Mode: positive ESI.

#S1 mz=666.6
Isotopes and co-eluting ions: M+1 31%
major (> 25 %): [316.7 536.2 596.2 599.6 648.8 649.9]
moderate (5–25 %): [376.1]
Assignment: Reads as inorganic or metal-containing ion. RT = 97.0 min Energy setting: 35.

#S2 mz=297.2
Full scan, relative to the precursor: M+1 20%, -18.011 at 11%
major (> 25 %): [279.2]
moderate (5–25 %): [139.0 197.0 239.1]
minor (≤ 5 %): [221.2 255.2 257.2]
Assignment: Ion formula probably C18H33O3+. A better scan would help confirm this. RT = 97.2 min Energy setting: 35.

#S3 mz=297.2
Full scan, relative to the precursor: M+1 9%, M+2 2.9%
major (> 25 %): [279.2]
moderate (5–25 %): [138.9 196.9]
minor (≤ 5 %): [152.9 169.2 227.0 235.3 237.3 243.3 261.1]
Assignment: Ion formula probably C18H33O3+. A better scan would help confirm this. RT = 97.2 min Energy setting: 35.

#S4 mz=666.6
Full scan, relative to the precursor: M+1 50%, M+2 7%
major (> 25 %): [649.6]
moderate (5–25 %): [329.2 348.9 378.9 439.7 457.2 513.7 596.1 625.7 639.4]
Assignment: Reads as inorganic or metal-containing ion. RT = 98.8 min Energy setting: 35.

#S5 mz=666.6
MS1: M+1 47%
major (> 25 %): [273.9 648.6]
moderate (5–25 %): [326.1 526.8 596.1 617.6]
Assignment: Reads as inorganic or metal-containing ion. RT = 98.8 min Energy setting: 35.

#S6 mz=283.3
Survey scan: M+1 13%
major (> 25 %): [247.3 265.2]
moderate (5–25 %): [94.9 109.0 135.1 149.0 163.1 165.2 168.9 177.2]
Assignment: Ion formula probably C18H35O2+. A better scan would help confirm this. RT = 98.8 min Energy setting: 35.

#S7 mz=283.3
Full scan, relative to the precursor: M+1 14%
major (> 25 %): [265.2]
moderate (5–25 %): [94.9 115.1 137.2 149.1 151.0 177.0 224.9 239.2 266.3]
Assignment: Ion formula probably C18H35O2+. A better scan would help confirm this. RT = 98.9 min Energy setting: 35.

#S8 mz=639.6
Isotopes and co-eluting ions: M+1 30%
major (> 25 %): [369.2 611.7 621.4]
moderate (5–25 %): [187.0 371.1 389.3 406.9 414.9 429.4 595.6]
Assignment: Ion formula probably C39H75O6+. Another ion of the same compound would help confirm this. RT = 99.6 min Energy setting: 35.

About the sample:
MS platform: LTQ-FT (Thermo Fisher Scientific)
This injection: a blank or control run
Project: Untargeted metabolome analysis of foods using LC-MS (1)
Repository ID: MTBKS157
